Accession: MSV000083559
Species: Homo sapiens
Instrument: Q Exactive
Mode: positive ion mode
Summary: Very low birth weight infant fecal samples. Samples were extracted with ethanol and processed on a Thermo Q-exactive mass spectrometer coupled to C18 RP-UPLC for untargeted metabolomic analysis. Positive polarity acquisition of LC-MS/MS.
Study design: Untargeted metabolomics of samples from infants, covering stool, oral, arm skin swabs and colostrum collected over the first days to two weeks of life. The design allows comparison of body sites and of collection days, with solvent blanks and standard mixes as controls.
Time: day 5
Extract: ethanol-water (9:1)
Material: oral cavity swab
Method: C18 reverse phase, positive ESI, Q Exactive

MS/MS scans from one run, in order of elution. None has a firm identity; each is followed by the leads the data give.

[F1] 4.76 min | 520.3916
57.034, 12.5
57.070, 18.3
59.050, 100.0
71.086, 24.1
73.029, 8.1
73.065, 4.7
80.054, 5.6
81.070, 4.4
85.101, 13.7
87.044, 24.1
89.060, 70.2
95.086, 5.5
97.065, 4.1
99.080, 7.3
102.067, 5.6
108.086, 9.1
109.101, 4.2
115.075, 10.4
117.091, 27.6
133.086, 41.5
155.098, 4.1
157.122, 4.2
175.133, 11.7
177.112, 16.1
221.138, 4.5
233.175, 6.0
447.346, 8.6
Fragments with one fitting formula: 95.086 C7H11+, 89.060 C4H9O2+, 87.044 C4H7O2+, 85.101 C6H13+, 73.029 C3H5O2+, 71.086 C5H11+, 59.050 C3H7O+, 57.070 C4H9+, 57.034 C3H5O+.

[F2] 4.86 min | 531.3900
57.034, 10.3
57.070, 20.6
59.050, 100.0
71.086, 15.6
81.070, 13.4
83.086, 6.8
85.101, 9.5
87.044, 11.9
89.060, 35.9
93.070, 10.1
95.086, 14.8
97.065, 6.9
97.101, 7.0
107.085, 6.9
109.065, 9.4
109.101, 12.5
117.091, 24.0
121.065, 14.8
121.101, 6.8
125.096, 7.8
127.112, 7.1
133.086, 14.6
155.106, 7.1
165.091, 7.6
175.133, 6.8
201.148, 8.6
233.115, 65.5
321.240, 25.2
Ion formula probably C27H56NaO8+. Another ion of the same compound would help confirm this.
Peak assignments: 201.148 C11H21O3+; 175.133 C9H19O3+; 165.091 C10H13O2+; 155.106 C9H15O2+; 127.112 C8H15O+; 121.065 C8H9O+; 117.091 C6H13O2+; 109.101 C8H13+; 109.065 C7H9O+; 107.085 C8H11+; 97.101 C7H13+; 97.065 C6H9O+; 95.086 C7H11+; 93.070 C7H9+; 87.044 C4H7O2+; 85.101 C6H13+; 83.086 C6H11+; 81.070 C6H9+; 71.086 C5H11+; 59.050 C3H7O+; 57.070 C4H9+; 57.034 C3H5O+

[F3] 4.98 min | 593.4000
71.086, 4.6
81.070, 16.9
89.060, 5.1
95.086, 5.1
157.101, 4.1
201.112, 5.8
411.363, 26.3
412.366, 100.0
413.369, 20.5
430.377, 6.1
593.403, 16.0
Tentatively CCCCCCCCCCCCc1ccc(OCCOCCOCCOCCOCCOCCOCCO)cc1 or a related isomer (C32H58O8, [M+Na]+). Another ion of the same compound would help confirm this.
Peak assignments: 593.403 C32H58NaO8+ (precursor); 201.112 C10H17O4+; 157.101 C12H13+; 95.086 C7H11+; 81.070 C6H9+; 71.086 C5H11+

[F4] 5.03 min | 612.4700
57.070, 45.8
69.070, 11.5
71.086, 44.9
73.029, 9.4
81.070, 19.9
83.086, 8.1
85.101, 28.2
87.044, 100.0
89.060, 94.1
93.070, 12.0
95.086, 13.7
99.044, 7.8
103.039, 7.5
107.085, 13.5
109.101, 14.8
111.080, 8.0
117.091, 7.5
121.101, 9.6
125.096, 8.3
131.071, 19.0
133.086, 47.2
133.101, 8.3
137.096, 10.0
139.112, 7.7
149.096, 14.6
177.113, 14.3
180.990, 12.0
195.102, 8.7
C31H66NO10+; most likely C31H62O10 as [M+NH4]+. No structure assigned.
Candidates for C31H62O10 [M+NH4]+, with the chance of each: CCCCCCCCCCCCCOCCOCCOCCOCCOCCOCCOCCOCCC(=O)OC, p=0.42; CCCCCCCCCCCCCOCCOCCOCCOCCOCCOCCOCCOCCOC(C)=O, p=0.04; CCCCCCCCCCCCOCCOCCOCCOCCOCCOCCOCCOCCC(=O)OCC, p=0.03; none of these, p=0.51
Peak assignments: 195.102 C11H15O3+; 177.113 C8H17O4+; 149.096 C10H13O+; 139.112 C9H15O+; 137.096 C9H13O+; 133.101 C10H13+; 133.086 C6H13O3+; 131.071 C6H11O3+; 117.091 C6H13O2+; 111.080 C7H11O+; 109.101 C8H13+; 107.085 C8H11+; 103.039 C4H7O3+; 99.044 C5H7O2+; 95.086 C7H11+; 93.070 C7H9+; 89.060 C4H9O2+; 87.044 C4H7O2+; 85.101 C6H13+; 83.086 C6H11+; 81.070 C6H9+; 73.029 C3H5O2+; 71.086 C5H11+; 69.070 C5H9+; 57.070 C4H9+

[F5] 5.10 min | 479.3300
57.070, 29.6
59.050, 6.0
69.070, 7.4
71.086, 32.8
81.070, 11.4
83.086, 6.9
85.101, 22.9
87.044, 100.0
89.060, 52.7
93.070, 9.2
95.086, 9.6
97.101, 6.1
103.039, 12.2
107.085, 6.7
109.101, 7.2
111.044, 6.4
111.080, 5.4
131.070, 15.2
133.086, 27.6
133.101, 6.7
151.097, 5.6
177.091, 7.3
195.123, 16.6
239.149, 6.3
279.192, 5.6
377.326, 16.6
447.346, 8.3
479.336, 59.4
Fragments with one fitting formula: 133.101 C10H13+, 109.101 C8H13+, 107.085 C8H11+, 103.039 C4H7O3+, 97.101 C7H13+, 95.086 C7H11+, 93.070 C7H9+, 89.060 C4H9O2+, 87.044 C4H7O2+, 85.101 C6H13+, 83.086 C6H11+, 81.070 C6H9+, 71.086 C5H11+, 69.070 C5H9+, 59.050 C3H7O+, 57.070 C4H9+.

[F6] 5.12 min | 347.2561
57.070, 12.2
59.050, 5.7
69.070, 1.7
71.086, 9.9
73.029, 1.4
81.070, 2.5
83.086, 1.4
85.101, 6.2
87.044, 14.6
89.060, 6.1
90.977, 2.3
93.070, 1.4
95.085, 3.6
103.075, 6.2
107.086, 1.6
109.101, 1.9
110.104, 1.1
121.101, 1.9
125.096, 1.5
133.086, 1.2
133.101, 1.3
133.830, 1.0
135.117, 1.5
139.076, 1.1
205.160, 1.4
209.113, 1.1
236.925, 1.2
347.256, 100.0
Ion formula probably C22H35O3+. A better scan would help confirm this.
Peak assignments: 347.256 C22H35O3+ (precursor); 205.160 C14H21O+; 139.076 C8H11O2+; 135.117 C10H15+; 133.101 C10H13+; 109.101 C8H13+; 107.086 C8H11+; 103.075 C5H11O2+; 95.085 C7H11+; 93.070 C7H9+; 87.044 C4H7O2+; 85.101 C6H13+; 83.086 C6H11+; 81.070 C6H9+; 73.029 C3H5O2+; 71.086 C5H11+; 69.070 C5H9+; 59.050 C3H7O+; 57.070 C4H9+

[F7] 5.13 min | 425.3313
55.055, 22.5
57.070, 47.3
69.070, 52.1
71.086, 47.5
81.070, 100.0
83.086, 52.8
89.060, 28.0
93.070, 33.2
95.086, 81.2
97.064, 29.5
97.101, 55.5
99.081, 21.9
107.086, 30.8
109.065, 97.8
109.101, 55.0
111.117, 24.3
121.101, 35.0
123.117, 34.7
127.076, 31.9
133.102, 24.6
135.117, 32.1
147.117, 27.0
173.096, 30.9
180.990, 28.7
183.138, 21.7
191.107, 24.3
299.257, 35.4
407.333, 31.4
Fragments with one fitting formula: 147.117 C11H15+, 135.117 C10H15+, 133.102 C10H13+, 127.076 C7H11O2+, 123.117 C9H15+, 111.117 C8H15+, 109.101 C8H13+, 107.086 C8H11+, 97.101 C7H13+, 95.086 C7H11+, 93.070 C7H9+, 89.060 C4H9O2+, 83.086 C6H11+, 81.070 C6H9+, 71.086 C5H11+, 69.070 C5H9+, 57.070 C4H9+, 55.055 C4H7+.

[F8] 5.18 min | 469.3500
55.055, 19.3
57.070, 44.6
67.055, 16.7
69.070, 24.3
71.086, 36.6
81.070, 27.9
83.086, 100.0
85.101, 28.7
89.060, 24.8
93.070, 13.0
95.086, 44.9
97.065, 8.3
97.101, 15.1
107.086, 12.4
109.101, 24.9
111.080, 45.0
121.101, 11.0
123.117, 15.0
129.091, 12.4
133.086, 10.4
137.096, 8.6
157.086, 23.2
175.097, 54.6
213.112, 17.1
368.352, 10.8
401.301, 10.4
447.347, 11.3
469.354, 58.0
Ion formula probably C27H49O6+.
Peak assignments: 469.354 C27H49O6+ (precursor); 213.112 C11H17O4+; 175.097 C8H15O4+; 157.086 C8H13O3+; 137.096 C9H13O+; 129.091 C7H13O2+; 123.117 C9H15+; 111.080 C7H11O+; 109.101 C8H13+; 107.086 C8H11+; 97.101 C7H13+; 97.065 C6H9O+; 95.086 C7H11+; 93.070 C7H9+; 85.101 C6H13+; 83.086 C6H11+; 81.070 C6H9+; 71.086 C5H11+; 69.070 C5H9+; 67.055 C5H7+; 57.070 C4H9+; 55.055 C4H7+
